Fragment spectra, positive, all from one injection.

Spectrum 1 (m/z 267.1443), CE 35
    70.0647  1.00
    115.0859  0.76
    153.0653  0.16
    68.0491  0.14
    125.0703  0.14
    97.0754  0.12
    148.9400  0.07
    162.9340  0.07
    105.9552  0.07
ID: C12H19N4O3+; most likely C12H18N4O3 as [M+H]+. No structure assigned. Class: Carboxylic acids and derivatives. (p = 0.89). It comes off at 5.2 min.
Peak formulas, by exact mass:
  68.0491 = C4H6N+
  70.0647 = C4H8N+
  97.0754 = C5H9N2+
  115.0859 = C5H11N2O+
  125.0703 = C6H9N2O+
  153.0653 = C7H9N2O2+

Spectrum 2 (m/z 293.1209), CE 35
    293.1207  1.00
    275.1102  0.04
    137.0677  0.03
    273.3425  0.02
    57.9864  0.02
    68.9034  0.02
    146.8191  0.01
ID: Ion formula probably C11H18N4NaO4+. It comes off at 5.2 min.

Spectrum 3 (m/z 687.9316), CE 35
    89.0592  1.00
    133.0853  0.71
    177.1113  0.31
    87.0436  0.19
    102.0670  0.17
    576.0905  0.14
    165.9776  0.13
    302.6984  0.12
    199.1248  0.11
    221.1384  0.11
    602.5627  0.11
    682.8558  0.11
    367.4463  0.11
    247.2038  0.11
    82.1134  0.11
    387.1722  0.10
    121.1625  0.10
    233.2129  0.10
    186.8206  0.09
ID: No formula scored well. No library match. The spectrum may be mixed. It comes off at 5.2 min.

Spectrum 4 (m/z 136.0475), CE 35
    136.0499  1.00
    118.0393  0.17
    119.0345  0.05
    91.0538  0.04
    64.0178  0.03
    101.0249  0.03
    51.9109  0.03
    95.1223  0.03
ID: No formula scored well. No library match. It comes off at 5.2 min.

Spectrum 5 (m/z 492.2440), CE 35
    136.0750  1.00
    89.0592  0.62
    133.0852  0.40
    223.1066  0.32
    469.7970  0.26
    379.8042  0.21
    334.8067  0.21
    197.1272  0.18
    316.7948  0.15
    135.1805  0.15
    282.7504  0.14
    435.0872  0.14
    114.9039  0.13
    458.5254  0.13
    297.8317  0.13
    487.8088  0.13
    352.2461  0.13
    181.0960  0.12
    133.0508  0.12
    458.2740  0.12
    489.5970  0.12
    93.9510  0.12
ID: C23H34N5O7+; most likely C23H33N5O7 as [M+H]+. No structure assigned. A better scan would help confirm this. (p = 0.84). It comes off at 5.3 min.
Peak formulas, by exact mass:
  89.0592 = C4H9O2+
  133.0508 = C6H5N4+
  133.0852 = C6H13O3+
  136.0750 = C8H10NO+
  181.0960 = C9H13N2O2+
  197.1272 = C10H17N2O2+
  223.1066 = C11H15N2O3+
  352.2461 = C20H34NO4+
Structure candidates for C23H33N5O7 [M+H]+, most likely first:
  CC(C)CC(NC(=O)C1CCC(=O)N1)C(=O)NC(CO)C(=O)NC(Cc1ccc(O)cc1)C(N)=O (in silico), p=11%
  other, p=89%

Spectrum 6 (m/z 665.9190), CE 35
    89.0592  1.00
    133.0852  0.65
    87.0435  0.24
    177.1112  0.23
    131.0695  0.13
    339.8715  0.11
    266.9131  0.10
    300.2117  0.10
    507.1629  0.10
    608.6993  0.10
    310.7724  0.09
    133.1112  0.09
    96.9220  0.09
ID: No formula scored well. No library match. The spectrum may be mixed. It comes off at 5.3 min.

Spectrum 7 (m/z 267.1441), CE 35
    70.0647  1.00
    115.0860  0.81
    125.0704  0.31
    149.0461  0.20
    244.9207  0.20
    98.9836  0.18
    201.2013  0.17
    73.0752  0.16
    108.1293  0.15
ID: C12H19N4O3+; most likely C12H18N4O3 as [M+H]+. No structure assigned. Class: Carboxylic acids and derivatives. (p = 0.85). It comes off at 5.3 min.
Peak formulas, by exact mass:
  70.0647 = C4H8N+
  73.0752 = C3H9N2+
  115.0860 = C5H11N2O+
  125.0704 = C6H9N2O+
  149.0461 = C8H7NO2+•

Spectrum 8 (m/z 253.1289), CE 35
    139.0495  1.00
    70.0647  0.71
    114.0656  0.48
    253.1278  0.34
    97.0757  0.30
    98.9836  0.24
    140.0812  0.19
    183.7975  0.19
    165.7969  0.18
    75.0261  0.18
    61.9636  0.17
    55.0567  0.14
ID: Ion formula probably C11H17N4O3+. Class: Carboxylic acids and derivatives. A better scan would help confirm this. (p = 0.77). It comes off at 5.3 min.
Peak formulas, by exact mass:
  70.0647 = C4H8N+
  97.0757 = C5H9N2+
  114.0656 = C4H8N3O+
  139.0495 = C6H7N2O2+
  140.0812 = C6H10N3O+
  253.1278 = C11H17N4O3+ (precursor)
Structure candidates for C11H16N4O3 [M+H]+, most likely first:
  Cc1cc(NC(=O)CNC(=O)C2CCCN2)no1, p=23%
  other, p=77%

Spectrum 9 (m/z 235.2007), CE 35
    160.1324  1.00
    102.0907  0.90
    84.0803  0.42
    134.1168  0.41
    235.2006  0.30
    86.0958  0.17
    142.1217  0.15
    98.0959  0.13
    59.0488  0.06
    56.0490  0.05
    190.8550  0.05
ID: [M+H]+ of C11H26N2O3; best candidate, uncertain: 1-[2-[bis(2-hydroxypropyl)amino]ethylamino]propan-2-ol, CC(O)CNCCN(CC(C)O)CC(C)O. (p = 0.60). It comes off at 5.3 min.
Peak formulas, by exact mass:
  56.0490 = C3H6N+
  59.0488 = C3H7O+
  84.0803 = C5H10N+
  86.0958 = C5H12N+
  98.0959 = C6H12N+
  102.0907 = C5H12NO+
  134.1168 = C6H16NO2+
  142.1217 = C8H16NO+ (C3H11NO2 lost)
  160.1324 = C8H18NO2+ (C3H9NO lost)
  235.2006 = C11H27N2O3+ (precursor)
Structure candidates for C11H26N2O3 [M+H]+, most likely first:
  1-[2-[bis(2-hydroxypropyl)amino]ethylamino]propan-2-ol, CC(O)CNCCN(CC(C)O)CC(C)O, p=60%
  other, p=40%

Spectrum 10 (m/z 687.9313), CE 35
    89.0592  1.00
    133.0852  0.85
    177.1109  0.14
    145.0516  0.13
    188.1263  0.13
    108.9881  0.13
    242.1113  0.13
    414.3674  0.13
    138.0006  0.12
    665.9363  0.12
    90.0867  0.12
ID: No formula scored well. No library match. The spectrum may be mixed. It comes off at 5.3 min.

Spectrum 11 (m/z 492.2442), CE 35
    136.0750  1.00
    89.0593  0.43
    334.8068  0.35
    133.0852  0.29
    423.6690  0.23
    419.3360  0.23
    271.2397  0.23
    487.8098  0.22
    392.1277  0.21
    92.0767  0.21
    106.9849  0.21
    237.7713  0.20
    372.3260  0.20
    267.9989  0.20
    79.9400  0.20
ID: C23H34N5O7+; most likely C23H33N5O7 as [M+H]+. No structure assigned. A better scan would help confirm this. (p = 0.83) The spectrum may be mixed. It comes off at 5.3 min.
Peak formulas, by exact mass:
  89.0593 = C4H9O2+
  133.0852 = C6H13O3+
  136.0750 = C8H10NO+
  271.2397 = C20H31+
Structure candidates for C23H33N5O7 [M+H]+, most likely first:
  CC(C)CC(NC(=O)C1CCC(=O)N1)C(=O)NC(CO)C(=O)NC(Cc1ccc(O)cc1)C(N)=O (in silico), p=11%
  other, p=89%

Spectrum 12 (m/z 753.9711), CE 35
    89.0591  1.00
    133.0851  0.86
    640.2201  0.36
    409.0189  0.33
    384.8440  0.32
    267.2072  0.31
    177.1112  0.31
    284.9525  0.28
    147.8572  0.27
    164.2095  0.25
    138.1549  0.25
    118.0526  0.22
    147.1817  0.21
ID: No formula scored well. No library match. The spectrum may be mixed. It comes off at 5.3 min.

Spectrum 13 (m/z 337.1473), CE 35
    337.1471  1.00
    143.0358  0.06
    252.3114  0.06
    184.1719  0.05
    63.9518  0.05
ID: Composition C13H22N4NaO5+; not identified further. Another ion of the same compound would help confirm this. It comes off at 5.3 min.

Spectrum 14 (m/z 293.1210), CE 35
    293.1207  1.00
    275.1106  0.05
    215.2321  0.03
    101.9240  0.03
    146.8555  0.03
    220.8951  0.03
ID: Ion formula probably C11H18N4NaO4+. Another ion of the same compound would help confirm this. It comes off at 5.3 min.

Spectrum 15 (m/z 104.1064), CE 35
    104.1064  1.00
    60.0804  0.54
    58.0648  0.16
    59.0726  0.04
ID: [M]+ of C5H14NO; a weak lead is Choline, C[N+](C)(C)CCO or something close to it. Class: Organonitrogen compounds. (p = 0.62). It comes off at 5.3 min.
Peak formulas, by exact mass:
  58.0648 = C3H8N+ (C2H6O lost)
  60.0804 = C3H10N+ (C2H4O lost)
  104.1064 = C5H14NO+ (precursor)
Structure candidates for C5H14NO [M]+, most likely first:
  Choline, C[N+](C)(C)CCO, p=47%
  other, p=53%

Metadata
Organism: Homo sapiens
Instrument: Obitrap ID-X Tribrid
Material: tibial bone
Time: 2-10 days (fresh, pre-placement)
Clinical group: deceased body donor
Method: HILIC, positive ESI, metabolomics
Decomposition stage: Fresh
Dataset: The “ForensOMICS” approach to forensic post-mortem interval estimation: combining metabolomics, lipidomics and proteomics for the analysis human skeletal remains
